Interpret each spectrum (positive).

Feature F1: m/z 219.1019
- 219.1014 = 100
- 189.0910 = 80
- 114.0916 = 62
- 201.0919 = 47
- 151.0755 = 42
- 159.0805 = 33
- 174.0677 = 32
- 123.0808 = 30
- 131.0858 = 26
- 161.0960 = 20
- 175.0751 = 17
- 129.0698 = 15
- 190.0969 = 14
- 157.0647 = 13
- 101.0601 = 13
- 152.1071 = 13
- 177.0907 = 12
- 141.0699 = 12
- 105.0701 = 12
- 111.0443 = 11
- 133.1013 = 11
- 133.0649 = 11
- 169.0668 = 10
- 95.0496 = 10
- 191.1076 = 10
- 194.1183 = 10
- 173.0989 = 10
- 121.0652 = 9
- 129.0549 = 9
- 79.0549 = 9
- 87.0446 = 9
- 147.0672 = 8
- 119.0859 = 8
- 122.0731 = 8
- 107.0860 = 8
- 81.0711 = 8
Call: Ion formula C13H15O3+; adduct and structure open. This scan alone may not settle the call. Estimated probability 0.98. RT = 2.3 min.
Assigned peaks: 79.0549 = C6H7+; 87.0446 = C4H7O2+; 95.0496 = C6H7O+; 101.0601 = C5H9O2+; 105.0701 = C8H9+; 107.0860 = C8H11+; 111.0443 = C6H7O2+; 119.0859 = C9H11+; 121.0652 = C8H9O+ (C5H6O2 lost); 122.0731 = C8H10O+•; 123.0808 = C8H11O+ (C5H4O2 lost); 129.0549 = C6H9O3+ (C7H6 lost); 129.0698 = C10H9+ (C3H6O3 lost); 131.0858 = C10H11+ (C3H4O3 lost); 133.0649 = C9H9O+ (C4H6O2 lost); 141.0699 = C11H9+ (C2H6O3 lost); 151.0755 = C9H11O2+ (C4H4O lost); 157.0647 = C11H9O+ (C2H6O2 lost); 159.0805 = C11H11O+ (C2H4O2 lost); 161.0960 = C11H13O+ (C2H2O2 lost); 174.0677 = C11H10O2+•; 175.0751 = C11H11O2+ (C2H4O lost); 177.0907 = C11H13O2+ (C2H2O lost); 189.0910 = C12H13O2+ (CH2O lost); 191.1076 = C12H15O2+ (CO lost); 201.0919 = C13H13O2+ (H2O lost); 219.1014 = C13H15O3+ (precursor)

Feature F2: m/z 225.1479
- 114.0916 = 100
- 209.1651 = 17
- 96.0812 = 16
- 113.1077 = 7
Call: Ion C13H21O3+, likely [M+H]+ of C13H20O3; structure open. Some main peaks are unassigned, so the spectrum may be mixed. RT = 2.3 min

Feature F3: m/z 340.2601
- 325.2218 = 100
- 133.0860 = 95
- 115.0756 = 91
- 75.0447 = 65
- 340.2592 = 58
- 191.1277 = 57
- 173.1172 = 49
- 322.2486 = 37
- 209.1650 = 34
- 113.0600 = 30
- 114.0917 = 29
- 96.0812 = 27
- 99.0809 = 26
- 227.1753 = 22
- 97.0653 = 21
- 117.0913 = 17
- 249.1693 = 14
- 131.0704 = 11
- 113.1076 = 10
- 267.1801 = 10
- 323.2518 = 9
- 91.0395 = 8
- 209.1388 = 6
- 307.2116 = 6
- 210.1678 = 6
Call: Tentative composition C18H34N3O3+. Estimated probability 0.89. RT = 2.4 min.
Assigned peaks: 75.0447 = C3H7O2+; 91.0395 = C3H7O3+; 96.0812 = C6H10N+; 97.0653 = C6H9O+; 99.0809 = C6H11O+; 113.0600 = C6H9O2+; 113.1076 = C6H13N2+; 114.0917 = C6H12NO+; 115.0756 = C6H11O2+; 117.0913 = C6H13O2+; 131.0704 = C6H11O3+; 173.1172 = C9H17O3+; 209.1650 = C12H21N2O+; 227.1753 = C12H23N2O2+; 322.2486 = C18H32N3O2+ (H2O lost); 340.2592 = C18H34N3O3+ (precursor)

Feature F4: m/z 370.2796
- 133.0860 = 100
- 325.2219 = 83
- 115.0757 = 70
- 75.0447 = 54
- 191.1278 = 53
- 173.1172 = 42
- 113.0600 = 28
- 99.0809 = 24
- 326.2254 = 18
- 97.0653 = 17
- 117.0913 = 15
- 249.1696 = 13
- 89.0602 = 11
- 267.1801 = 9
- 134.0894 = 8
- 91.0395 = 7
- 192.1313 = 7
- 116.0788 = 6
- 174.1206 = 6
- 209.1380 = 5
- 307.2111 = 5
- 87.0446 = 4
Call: Ion C17H40NO7+, likely [M+NH4]+ of C17H36O7; structure open. Estimated probability 0.78. RT = 2.4 min.
Assigned peaks: 75.0447 = C3H7O2+; 87.0446 = C4H7O2+; 89.0602 = C4H9O2+; 91.0395 = C3H7O3+; 97.0653 = C6H9O+; 99.0809 = C6H11O+; 113.0600 = C6H9O2+; 115.0757 = C6H11O2+; 117.0913 = C6H13O2+; 173.1172 = C9H17O3+; 191.1278 = C9H19O4+; 209.1380 = C9H21O5+; 267.1801 = C12H27O6+; 307.2111 = C15H31O6+ (C2H9NO lost); 325.2219 = C15H33O7+ (C2H7N lost)

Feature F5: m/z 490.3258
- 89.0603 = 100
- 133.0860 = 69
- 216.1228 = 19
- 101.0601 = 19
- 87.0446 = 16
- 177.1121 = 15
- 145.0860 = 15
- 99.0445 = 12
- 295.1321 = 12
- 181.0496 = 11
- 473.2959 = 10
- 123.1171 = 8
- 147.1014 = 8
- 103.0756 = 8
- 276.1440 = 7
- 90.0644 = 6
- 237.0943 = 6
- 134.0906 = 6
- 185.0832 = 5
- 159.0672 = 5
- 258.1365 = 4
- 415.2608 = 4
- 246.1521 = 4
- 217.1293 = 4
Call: Tentative composition C21H48NO11+. Estimated probability 0.61. RT = 2.4 min.
Candidates for C21H44O11 [M+NH4]+, with the chance of each: COCCOCCOCCOCCOCCOCCOCCOCCOCCOCCO: 0.37; none of these: 0.63
Assigned peaks: 87.0446 = C4H7O2+; 89.0603 = C4H9O2+; 99.0445 = C5H7O2+; 101.0601 = C5H9O2+; 103.0756 = C5H11O2+; 123.1171 = C9H15+; 145.0860 = C7H13O3+; 147.1014 = C7H15O3+; 177.1121 = C8H17O4+; 181.0496 = C9H9O4+; 216.1228 = C10H18NO4+; 473.2959 = C21H45O11+ (NH3 lost)

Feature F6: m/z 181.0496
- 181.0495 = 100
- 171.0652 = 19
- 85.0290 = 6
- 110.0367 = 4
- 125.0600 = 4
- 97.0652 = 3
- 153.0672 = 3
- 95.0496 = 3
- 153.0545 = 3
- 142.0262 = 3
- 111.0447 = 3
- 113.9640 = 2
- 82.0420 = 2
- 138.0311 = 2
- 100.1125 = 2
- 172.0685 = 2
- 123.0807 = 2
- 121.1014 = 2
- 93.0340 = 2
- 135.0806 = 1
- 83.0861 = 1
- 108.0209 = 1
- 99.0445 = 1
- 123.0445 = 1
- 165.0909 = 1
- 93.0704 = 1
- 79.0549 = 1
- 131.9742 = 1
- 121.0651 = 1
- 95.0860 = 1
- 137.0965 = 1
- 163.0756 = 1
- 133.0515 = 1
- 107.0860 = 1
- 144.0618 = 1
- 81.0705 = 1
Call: Tentatively Syringic acid, COc1cc(C(=O)O)cc(OC)c1O (C9H10O5, [M+H-H2O]+). Estimated probability 0.56. RT = 2.5 min.
Candidates for C9H10O5 [M+H-H2O]+, with the chance of each: Syringic acid, COc1cc(C(=O)O)cc(OC)c1O: 0.56; 3-Hydroxy-4,5-dimethoxybenzoic acid, COc1cc(C(=O)O)cc(O)c1OC: 0.04; none of these: 0.40
Assigned peaks: 79.0549 = C6H7+; 81.0705 = C6H9+ (C3O4 lost); 85.0290 = C4H5O2+ (C5H4O2 lost); 93.0340 = C6H5O+ (C3H4O3 lost); 93.0704 = C7H9+ (C2O4 lost); 95.0496 = C6H7O+ (C3H2O3 lost); 97.0652 = C6H9O+ (C3O3 lost); 99.0445 = C5H7O2+ (C4H2O2 lost); 110.0367 = C6H6O2+•; 111.0447 = C6H7O2+ (C3H2O2 lost); 123.0445 = C7H7O2+ (C2H2O2 lost); 125.0600 = C7H9O2+ (C2O2 lost); 138.0311 = C7H6O3+•; 142.0262 = C6H6O4+•; 153.0545 = C8H9O3+ (CO lost); 181.0495 = C9H9O4+ (precursor)

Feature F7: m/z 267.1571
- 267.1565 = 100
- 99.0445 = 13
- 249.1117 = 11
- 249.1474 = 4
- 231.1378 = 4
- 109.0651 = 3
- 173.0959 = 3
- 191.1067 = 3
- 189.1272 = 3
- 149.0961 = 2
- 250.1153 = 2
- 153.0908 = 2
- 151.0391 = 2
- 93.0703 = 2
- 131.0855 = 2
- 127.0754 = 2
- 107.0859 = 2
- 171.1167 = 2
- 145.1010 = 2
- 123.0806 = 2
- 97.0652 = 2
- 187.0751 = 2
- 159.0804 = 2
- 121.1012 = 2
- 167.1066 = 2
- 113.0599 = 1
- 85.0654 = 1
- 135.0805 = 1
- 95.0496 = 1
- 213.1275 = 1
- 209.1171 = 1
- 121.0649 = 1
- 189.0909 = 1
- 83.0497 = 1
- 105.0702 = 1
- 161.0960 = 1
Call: Ion C13H24NaO4+, likely [M+Na]+ of C13H24O4; structure open. This ion alone may not settle the call. Estimated probability 0.80. RT = 2.6 min.
Assigned peaks: 83.0497 = C5H7O+; 85.0654 = C5H9O+; 93.0703 = C7H9+; 95.0496 = C6H7O+; 97.0652 = C6H9O+; 99.0445 = C5H7O2+; 105.0702 = C8H9+; 107.0859 = C8H11+; 109.0651 = C7H9O+; 113.0599 = C6H9O2+; 121.0649 = C8H9O+; 121.1012 = C9H13+; 123.0806 = C8H11O+; 127.0754 = C7H11O2+; 131.0855 = C10H11+; 135.0805 = C9H11O+; 145.1010 = C11H13+; 149.0961 = C10H13O+; 153.0908 = C9H13O2+; 161.0960 = C11H13O+; 167.1066 = C10H15O2+; 171.1167 = C13H15+ (H9NaO4 lost); 189.1272 = C13H17O+ (H7NaO3 lost); 249.1474 = C13H22NaO3+ (H2O lost); 267.1565 = C13H24NaO4+ (precursor)

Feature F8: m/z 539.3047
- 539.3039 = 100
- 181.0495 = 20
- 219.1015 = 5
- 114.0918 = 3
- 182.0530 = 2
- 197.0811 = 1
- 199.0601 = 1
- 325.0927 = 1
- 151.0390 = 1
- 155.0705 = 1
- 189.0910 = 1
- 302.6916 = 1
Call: Tentatively COCCOCCOCCOCCOCCOCCOCCOCCOCCOCCOCCO (C23H48O12, [M+Na]+). Likely class: Organooxygen compounds. This ion alone may not settle the call. Estimated probability 0.62. RT = 2.6 min.
Assigned peaks: 151.0390 = C8H7O3+; 155.0705 = C8H11O3+; 181.0495 = C9H9O4+; 189.0910 = C12H13O2+; 197.0811 = C10H13O4+; 199.0601 = C9H11O5+; 219.1015 = C13H15O3+; 539.3039 = C23H48NaO12+ (precursor)

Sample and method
Source given for the study: environmental samples
MS platform: Q Exactive
Study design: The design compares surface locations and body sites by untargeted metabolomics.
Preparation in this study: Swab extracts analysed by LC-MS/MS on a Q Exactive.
Material: car surface swab
Area: Driver
Study: MS Human habitat Group 3
Repository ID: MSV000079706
